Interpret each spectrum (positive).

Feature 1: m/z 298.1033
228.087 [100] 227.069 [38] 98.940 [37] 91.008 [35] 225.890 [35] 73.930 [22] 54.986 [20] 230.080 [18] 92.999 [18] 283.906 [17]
Ion formula probably C12H16N3O6+. Much of the strong signal is not assigned to this ion. RT 57.9 min.

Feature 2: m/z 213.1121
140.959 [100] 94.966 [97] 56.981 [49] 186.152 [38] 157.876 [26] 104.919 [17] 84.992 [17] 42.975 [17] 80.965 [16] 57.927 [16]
Ion formula probably C11H17O4+. Much of the strong signal is not assigned to this ion. RT 57.9 min.

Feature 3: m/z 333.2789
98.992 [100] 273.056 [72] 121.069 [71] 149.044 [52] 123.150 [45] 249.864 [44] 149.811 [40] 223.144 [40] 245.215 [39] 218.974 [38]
Ion formula probably C22H37O2+. Much of the strong signal is not assigned to this ion. RT 57.5 min.

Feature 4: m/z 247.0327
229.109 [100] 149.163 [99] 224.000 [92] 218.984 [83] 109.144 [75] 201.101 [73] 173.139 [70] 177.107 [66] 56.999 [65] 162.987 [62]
No annotation. RT 57.6 min.

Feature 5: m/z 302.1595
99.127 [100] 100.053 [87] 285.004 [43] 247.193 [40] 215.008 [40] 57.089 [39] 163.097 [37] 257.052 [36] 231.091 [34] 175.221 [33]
The ion is C14H24NO6+. A better scan would help confirm this. Much of the strong signal is not assigned to this ion. RT 57.9 min.

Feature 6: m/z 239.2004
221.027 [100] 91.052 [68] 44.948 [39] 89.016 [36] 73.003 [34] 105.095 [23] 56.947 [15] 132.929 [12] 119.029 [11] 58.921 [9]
Ion formula probably C15H27O2+. A better scan would help confirm this. Much of the strong signal is not assigned to this ion. RT 57.6 min.

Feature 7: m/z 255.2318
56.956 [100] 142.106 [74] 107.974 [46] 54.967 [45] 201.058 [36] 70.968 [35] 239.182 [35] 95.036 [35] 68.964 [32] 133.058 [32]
Ion formula probably C16H31O2+. Much of the strong signal is not assigned to this ion. RT 57.7 min.

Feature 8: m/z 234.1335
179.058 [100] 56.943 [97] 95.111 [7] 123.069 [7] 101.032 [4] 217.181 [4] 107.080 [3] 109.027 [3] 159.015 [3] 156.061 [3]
Ion formula probably C10H20NO5+. Much of the strong signal is not assigned to this ion. RT 57.8 min.

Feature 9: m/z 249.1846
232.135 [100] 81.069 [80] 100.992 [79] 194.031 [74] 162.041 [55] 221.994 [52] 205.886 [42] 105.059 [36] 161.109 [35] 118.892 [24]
Ion formula probably C16H25O2+. A better scan would help confirm this. Much of the strong signal is not assigned to this ion. RT 57.9 min.

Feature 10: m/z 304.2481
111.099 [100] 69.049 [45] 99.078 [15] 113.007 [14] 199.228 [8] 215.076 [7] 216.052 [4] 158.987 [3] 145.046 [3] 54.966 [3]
Ion formula probably C16H34NO4+. This ion alone may not settle the call. Much of the strong signal is not assigned to this ion. RT 57.8 min.

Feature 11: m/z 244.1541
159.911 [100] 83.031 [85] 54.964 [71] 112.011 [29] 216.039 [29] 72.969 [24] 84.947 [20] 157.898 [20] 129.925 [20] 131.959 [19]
Ion formula probably C12H22NO4+. A better scan would help confirm this. Much of the strong signal is not assigned to this ion. RT 57.9 min.

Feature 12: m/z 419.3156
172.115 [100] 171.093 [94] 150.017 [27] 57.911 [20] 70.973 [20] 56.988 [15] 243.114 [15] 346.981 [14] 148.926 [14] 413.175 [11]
Ion formula probably C26H43O4+. A better scan would help confirm this. Much of the strong signal is not assigned to this ion. RT 58.0 min.

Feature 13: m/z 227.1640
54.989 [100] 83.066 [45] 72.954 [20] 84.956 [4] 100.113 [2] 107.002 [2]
The ion is C13H23O3+. A better scan would help confirm this. Much of the strong signal is not assigned to this ion. RT 57.8 min.

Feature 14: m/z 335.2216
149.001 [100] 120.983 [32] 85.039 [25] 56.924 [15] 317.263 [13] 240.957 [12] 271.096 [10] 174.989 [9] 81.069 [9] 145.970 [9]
Ion formula probably C20H31O4+. RT 57.9 min.

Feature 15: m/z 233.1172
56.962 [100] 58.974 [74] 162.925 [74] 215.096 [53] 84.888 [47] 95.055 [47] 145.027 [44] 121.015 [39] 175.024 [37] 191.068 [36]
Ion formula probably C14H17O3+. This ion alone may not settle the call. Much of the strong signal is not assigned to this ion. RT 57.6 min.

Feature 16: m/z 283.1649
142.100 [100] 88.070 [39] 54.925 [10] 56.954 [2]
Ion formula probably C14H23N2O4+. A better scan would help confirm this. RT 57.9 min.

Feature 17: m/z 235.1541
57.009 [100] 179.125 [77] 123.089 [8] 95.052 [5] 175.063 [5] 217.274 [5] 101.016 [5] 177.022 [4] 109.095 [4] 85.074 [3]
The ion is C11H23O5+. A better scan would help confirm this. RT 57.6 min.

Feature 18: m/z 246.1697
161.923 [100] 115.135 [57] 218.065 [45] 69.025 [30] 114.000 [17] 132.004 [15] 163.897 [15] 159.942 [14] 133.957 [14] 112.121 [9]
Ion formula probably C12H24NO4+. A better scan would help confirm this. Much of the strong signal is not assigned to this ion. RT 57.9 min.

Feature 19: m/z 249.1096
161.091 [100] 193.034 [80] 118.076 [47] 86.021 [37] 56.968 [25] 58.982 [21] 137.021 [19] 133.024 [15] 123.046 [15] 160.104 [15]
The ion is C12H18NaO4+. This ion alone may not settle the call. Much of the strong signal is not assigned to this ion. RT 57.6 min.

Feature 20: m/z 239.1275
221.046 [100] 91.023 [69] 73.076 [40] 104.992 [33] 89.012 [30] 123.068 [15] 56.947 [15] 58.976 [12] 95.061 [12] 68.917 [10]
Ion formula probably C13H19O4+. A better scan would help confirm this. Much of the strong signal is not assigned to this ion. RT 57.9 min.

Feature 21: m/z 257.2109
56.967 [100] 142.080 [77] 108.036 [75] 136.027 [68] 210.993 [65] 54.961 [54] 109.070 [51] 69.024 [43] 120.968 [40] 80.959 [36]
Unknown. RT 58.0 min.

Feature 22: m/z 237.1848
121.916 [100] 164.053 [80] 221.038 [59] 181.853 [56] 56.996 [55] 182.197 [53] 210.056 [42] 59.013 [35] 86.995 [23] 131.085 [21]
Ion formula probably C15H25O2+. Much of the strong signal is not assigned to this ion. RT 57.9 min.

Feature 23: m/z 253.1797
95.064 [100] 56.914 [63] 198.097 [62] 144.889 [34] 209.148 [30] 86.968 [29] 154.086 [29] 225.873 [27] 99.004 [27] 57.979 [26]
Ion formula probably C15H25O3+. A better scan would help confirm this. Much of the strong signal is not assigned to this ion. RT 57.9 min.

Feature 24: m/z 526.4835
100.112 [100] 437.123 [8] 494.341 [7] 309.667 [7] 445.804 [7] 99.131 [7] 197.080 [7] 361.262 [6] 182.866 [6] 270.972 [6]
Ion formula probably C32H64NO4+. (p = 0.82). RT 57.5 min.
Annotated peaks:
- 100.112 = C6H14N+

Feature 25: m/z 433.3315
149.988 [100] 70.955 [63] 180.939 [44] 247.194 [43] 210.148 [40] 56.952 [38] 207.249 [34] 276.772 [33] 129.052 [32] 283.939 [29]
Ion formula probably C27H45O4+. A better scan would help confirm this. Much of the strong signal is not assigned to this ion. RT 57.7 min.

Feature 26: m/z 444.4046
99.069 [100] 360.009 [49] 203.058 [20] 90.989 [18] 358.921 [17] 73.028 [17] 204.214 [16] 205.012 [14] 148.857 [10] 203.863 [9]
Ion formula probably C26H54NO4+. A better scan would help confirm this. RT 57.9 min.

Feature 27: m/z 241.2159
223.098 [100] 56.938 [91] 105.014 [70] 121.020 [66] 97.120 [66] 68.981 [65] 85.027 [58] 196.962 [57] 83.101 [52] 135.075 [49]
Unassigned. RT 57.9 min.

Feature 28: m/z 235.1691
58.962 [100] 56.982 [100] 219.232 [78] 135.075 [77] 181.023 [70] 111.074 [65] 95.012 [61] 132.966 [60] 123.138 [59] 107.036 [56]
Ion formula probably C15H23O2+. Much of the strong signal is not assigned to this ion. RT 57.8 min.

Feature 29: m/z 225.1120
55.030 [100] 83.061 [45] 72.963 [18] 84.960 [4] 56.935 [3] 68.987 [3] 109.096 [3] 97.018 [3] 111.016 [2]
The ion is C12H17O4+. A better scan would help confirm this. Much of the strong signal is not assigned to this ion. RT 57.8 min.

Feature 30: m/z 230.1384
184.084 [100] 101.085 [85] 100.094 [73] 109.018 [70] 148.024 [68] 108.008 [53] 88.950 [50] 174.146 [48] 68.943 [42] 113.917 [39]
Ion formula probably C11H20NO4+. Much of the strong signal is not assigned to this ion. RT 57.9 min.

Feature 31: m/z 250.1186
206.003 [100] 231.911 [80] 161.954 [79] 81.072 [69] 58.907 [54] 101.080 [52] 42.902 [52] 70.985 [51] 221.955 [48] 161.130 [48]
Not annotated. RT 57.6 min.

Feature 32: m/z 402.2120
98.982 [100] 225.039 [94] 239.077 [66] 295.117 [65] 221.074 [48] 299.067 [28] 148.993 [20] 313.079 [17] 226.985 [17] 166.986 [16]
Reads as siloxane background ion. A better scan would help confirm this. (p = 0.93). RT 57.8 min.

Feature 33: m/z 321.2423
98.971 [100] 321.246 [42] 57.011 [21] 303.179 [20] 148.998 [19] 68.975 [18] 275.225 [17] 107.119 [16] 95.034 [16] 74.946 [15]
Ion formula probably C20H33O3+. Much of the strong signal is not assigned to this ion. RT 57.8 min.

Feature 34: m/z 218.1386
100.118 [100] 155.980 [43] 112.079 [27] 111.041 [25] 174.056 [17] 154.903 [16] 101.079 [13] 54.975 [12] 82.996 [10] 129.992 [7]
Ion formula probably C10H20NO4+. Much of the strong signal is not assigned to this ion. RT 57.8 min.

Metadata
Source: Homo sapiens
Mass spectrometer: Orbitrap Eclipse
Study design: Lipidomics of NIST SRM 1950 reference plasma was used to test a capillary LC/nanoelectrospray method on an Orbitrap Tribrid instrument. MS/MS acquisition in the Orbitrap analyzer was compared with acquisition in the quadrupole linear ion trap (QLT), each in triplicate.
Run details: method: MS/MS in quadrupole linear ion trap; material: plasma (NIST SRM 1950 reference material)
Dataset: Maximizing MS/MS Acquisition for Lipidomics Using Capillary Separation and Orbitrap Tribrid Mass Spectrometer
Tags: lipidomics, nanoLC, tribrid instrument
Accession: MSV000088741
